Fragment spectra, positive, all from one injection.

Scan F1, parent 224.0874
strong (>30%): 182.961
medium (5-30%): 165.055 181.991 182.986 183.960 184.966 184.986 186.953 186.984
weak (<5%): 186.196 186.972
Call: Likely inorganic or metal-containing ion. (p = 0.80). tR 445 s.

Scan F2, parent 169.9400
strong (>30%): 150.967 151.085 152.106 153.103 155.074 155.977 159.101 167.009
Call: Likely inorganic or metal-containing ion. This scan alone may not settle the call. (p = 0.78). tR 447 s.

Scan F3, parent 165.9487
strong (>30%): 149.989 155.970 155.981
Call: Likely inorganic or metal-containing ion. (p = 0.80). tR 478 s.

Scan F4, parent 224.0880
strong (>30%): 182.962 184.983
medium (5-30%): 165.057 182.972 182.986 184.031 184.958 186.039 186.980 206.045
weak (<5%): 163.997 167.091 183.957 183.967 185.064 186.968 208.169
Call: Likely inorganic or metal-containing ion. (p = 0.80). tR 481 s.

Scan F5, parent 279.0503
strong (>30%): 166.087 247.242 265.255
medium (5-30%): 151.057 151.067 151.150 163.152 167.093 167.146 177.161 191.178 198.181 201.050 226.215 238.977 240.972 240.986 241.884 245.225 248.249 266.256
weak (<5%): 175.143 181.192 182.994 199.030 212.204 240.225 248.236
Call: Likely inorganic or metal-containing ion. This scan alone may not settle the call. (p = 0.74). tR 542 s.

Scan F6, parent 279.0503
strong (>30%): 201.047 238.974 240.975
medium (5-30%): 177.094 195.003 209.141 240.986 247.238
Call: Likely inorganic or metal-containing ion. This scan alone may not settle the call. (p = 0.76). tR 561 s.

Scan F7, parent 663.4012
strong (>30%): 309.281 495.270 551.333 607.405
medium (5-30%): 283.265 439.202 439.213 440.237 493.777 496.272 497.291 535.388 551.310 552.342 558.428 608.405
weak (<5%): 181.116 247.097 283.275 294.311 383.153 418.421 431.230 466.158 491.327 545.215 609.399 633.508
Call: Best ion formula, uncertain: C30H64O13P+. The call may need more than this one scan. Some main peaks are unassigned, so the spectrum may be mixed. tR 583 s.

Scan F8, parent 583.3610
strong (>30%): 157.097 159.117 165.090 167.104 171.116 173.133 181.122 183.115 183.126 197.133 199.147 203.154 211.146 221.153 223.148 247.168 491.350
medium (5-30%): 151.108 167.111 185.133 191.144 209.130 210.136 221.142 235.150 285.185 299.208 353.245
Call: Main product ions: 197.133 C15H17+, 191.144 C13H19O+, 173.133 C13H17+, 167.104 C8H16NaO2+, 159.117 C12H15+, 151.108 C8H16NaO+. Best ion formula, uncertain: C33H52NaO7+. (p = 0.53). tR 615 s.

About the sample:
Species: Zostera marina
Material: leaf
Method: UPLC-QTOF DDA MS/MS, 1 uL injection
Extract: whole leaf, methanol ASE
Study: Zostera 171106 CDWpeak 150-1200mz
